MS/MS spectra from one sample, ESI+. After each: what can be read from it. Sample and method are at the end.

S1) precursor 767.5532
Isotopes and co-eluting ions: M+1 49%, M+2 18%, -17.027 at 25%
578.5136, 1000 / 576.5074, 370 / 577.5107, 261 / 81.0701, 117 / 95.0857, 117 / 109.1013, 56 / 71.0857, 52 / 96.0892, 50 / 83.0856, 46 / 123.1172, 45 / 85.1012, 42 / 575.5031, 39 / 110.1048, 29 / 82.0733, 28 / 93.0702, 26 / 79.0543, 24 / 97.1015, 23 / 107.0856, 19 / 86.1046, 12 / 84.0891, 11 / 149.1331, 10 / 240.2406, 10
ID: Low-mass fragments fit 109.1013 C8H13+, 95.0857 C7H11+, 81.0701 C6H9+, 71.0857 C5H11+. Observed at 4.5 min. CE 30.

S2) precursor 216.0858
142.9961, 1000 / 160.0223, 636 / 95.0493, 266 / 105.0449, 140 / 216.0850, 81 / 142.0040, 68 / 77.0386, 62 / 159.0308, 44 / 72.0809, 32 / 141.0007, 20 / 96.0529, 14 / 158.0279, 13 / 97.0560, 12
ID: Precursor loses C4H8 to 160.0223. Low-mass fragments fit 105.0449 C6H5N2+, 95.0493 C6H7O+, 77.0386 C6H5+. The spectrum may be mixed. Observed at 4.6 min. CE 30.

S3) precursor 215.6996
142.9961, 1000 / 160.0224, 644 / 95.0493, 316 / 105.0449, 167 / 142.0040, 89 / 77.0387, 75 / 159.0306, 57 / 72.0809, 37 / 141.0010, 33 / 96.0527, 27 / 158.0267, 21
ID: No confident match or formula. The spectrum may be mixed. Observed at 4.6 min. CE 30.

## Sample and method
Source: Arabidopsis thaliana
Mass spectrometer: Thermo Q Exactive HF hybrid Orbitrap
Method: lipidomics, CSH C18, positive mode
Material: plant tissue
Title: Arabidopsis Nit1 knockout metabolomics
